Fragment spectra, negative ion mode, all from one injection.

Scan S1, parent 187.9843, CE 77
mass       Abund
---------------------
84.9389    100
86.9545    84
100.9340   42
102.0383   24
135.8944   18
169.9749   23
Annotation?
Likely inorganic or metal-containing ion. Retention 11.4 min.

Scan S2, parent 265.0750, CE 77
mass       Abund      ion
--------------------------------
59.0140    100        C2H3O2-
96.9602    34         HO4S-
148.1441   29
185.8444   35
What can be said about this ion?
Ion formula probably C10H17O6S-. Retention 11.5 min.

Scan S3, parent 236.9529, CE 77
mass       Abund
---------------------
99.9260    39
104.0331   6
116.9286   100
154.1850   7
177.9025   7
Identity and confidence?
Probably not a sample metabolite as such: iron adduct ion, FeC5H9O5S-. Retention 11.3 min.

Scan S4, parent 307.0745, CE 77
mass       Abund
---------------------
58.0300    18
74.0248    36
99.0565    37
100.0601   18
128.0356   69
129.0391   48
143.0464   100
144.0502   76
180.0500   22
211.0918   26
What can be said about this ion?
No formula scored well. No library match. The spectrum may be mixed. Retention 11.3 min.

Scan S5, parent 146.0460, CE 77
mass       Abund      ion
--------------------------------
102.0562   100        C4H8NO2- loss of CO2
128.0355   36         C5H6NO3- loss of H2O
146.0458   28         C5H8NO4- (precursor)
Annotation?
[M-H]- of C5H9NO4, probably glutamic acid, NC(CCC(=O)O)C(=O)O. Likely class: Carboxylic acids and derivatives. Retention 11.4 min.
Candidates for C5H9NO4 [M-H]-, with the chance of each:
- 90% glutamic acid, NC(CCC(=O)O)C(=O)O
- 10% other

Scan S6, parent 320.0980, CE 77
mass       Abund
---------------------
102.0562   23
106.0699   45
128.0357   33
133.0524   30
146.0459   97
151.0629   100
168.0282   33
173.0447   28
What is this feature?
Probably not a sample metabolite as such: magnesium adduct ion, MgC12H16N4O5-. Retention 11.5 min.

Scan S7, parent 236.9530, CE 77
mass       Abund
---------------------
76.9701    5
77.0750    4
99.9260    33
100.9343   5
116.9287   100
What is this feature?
Likely inorganic or metal-containing ion. A better scan would help confirm this. Retention 11.3 min.

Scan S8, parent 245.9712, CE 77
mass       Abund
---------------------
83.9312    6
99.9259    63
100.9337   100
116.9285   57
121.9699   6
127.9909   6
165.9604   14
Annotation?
Likely inorganic or metal-containing ion. Retention 11.4 min.

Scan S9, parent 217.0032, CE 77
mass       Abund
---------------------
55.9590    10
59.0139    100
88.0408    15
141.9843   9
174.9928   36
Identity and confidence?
Neutral losses: C2H2O to 174.9928. Formula candidates: C4H11O6P2- (score 0.12, explains 61%); C5H5N4O4S- (score 0.09, explains 73%). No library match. Retention 11.4 min.

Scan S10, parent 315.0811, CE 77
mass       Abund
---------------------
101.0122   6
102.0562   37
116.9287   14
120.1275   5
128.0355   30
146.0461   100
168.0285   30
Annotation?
No formula scored well. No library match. Retention 11.5 min.

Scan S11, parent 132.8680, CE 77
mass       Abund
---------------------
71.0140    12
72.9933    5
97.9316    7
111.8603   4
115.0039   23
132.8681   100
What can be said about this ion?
No formula scored well. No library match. The spectrum may be mixed. Retention 11.4 min.

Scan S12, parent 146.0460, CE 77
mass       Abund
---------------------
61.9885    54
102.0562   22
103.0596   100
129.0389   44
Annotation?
Composition C5H8NO4-; not identified further. Some main peaks are unassigned, so the spectrum may be mixed. Retention 11.4 min.

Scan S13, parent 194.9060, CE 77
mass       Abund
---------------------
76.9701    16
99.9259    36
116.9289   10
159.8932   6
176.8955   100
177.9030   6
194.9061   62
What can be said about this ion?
Likely inorganic or metal-containing ion. Retention 11.4 min.

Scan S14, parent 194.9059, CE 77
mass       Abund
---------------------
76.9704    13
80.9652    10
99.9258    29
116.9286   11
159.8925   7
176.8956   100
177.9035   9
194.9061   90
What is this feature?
Likely inorganic or metal-containing ion. Retention 11.4 min.

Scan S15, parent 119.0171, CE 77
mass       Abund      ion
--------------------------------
59.9675    8
60.9752    14         CHOS- loss of C3H6O
76.9701    70         CHO2S- loss of C3H6
101.0070   7          C4H5OS- loss of H2O
119.0171   100        C4H7O2S- (precursor)
What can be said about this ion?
Ion formula probably C4H7O2S-. Retention 11.2 min.

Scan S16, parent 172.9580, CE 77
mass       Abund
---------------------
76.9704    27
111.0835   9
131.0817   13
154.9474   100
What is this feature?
Likely inorganic or metal-containing ion. Retention 11.3 min.

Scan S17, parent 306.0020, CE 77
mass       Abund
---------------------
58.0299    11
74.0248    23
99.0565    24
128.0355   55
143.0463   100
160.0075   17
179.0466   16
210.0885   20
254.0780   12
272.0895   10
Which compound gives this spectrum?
No formula scored well. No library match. The spectrum may be mixed. Retention 11.3 min.

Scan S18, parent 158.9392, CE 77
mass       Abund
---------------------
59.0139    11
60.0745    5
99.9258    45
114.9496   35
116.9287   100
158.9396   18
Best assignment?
Likely inorganic or metal-containing ion. Retention 11.4 min.

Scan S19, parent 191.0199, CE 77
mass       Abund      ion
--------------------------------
85.0298    44         C4H5O2-
87.0089    49         C3H3O3-
93.9317    15
97.9200    19
111.0090   100        C5H3O3- loss of CH4O4
What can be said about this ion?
Tentatively Citric acid, O=C(O)CC(O)(CC(=O)O)C(=O)O or a related isomer (C6H8O7, [M-H]-). Retention 11.4 min.
Candidates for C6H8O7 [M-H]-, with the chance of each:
- 48% Citric acid, O=C(O)CC(O)(CC(=O)O)C(=O)O
- 12% 2-(dioxiran-3-ylmethyl)-2-hydroxybutanedioic acid, O=C(O)CC(O)(CC1OO1)C(=O)O
- 40% other

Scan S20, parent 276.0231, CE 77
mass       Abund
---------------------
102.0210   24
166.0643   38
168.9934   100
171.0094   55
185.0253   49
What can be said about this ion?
Formula candidates: C14H8ClFNO2- (score 0.47, explains 69%). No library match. Retention 11.4 min.

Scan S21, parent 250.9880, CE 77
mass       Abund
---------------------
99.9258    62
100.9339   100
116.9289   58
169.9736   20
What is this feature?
Likely inorganic or metal-containing ion. Retention 11.4 min.

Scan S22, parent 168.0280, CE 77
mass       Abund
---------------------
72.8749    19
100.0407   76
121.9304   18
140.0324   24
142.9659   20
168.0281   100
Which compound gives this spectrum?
Probably not a sample metabolite as such: salt cluster ion, C5H7NO4Na-. A better scan would help confirm this. Retention 11.4 min.

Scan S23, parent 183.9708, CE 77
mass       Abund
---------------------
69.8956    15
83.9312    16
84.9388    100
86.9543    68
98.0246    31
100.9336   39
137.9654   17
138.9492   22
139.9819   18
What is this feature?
Likely inorganic or metal-containing ion. Retention 11.4 min.

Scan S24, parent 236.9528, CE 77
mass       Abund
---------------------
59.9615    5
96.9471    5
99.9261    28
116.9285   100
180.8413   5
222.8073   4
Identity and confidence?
Likely inorganic or metal-containing ion. A better scan would help confirm this. Retention 11.5 min.

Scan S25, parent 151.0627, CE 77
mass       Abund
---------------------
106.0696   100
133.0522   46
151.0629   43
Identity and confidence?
Ion formula probably C6H7N4O-. A better scan would help confirm this. Some main peaks are unassigned, so the spectrum may be mixed. Retention 11.4 min.

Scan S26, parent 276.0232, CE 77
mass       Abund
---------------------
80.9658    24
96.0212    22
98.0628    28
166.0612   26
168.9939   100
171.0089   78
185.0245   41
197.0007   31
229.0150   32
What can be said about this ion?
Formula candidates: C14H8ClFNO2- (score 0.46, explains 53%). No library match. Retention 11.3 min.

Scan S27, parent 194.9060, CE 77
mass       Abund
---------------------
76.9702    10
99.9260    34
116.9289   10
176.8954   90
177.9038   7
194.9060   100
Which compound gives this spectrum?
Likely inorganic or metal-containing ion. Retention 11.3 min.

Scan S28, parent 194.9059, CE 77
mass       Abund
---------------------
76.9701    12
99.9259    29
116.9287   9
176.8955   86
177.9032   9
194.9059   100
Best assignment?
Likely inorganic or metal-containing ion. Retention 11.3 min.

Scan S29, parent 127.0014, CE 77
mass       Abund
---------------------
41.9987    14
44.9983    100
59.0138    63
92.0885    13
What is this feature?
Probably not a sample metabolite as such: salt cluster ion, C3H4O4Na-. Retention 11.4 min.

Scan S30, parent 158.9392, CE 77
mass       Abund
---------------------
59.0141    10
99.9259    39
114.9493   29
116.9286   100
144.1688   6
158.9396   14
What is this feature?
Likely inorganic or metal-containing ion. Retention 11.3 min.

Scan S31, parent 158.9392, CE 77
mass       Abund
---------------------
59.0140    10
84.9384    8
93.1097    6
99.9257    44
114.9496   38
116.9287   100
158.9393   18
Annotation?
Likely inorganic or metal-containing ion. Retention 11.3 min.

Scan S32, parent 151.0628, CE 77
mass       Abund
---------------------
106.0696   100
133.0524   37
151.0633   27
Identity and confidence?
Ion formula probably C6H7N4O-. A better scan would help confirm this. Some main peaks are unassigned, so the spectrum may be mixed. Retention 11.4 min.

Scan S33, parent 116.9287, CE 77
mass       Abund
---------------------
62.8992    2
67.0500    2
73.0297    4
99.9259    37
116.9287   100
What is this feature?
Likely inorganic or metal-containing ion. Retention 11.3 min.

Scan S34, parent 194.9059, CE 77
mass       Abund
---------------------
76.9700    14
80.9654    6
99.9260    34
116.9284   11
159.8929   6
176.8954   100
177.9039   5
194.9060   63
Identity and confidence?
Likely inorganic or metal-containing ion. Retention 11.5 min.

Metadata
Source: Escherichia coli
MS platform: Thermo Orbitrap Exploris 240
Strain: clinical isolate
Time: 4 h
Material: bacterial cell pellet
Treatment: untreated growth control
Dataset: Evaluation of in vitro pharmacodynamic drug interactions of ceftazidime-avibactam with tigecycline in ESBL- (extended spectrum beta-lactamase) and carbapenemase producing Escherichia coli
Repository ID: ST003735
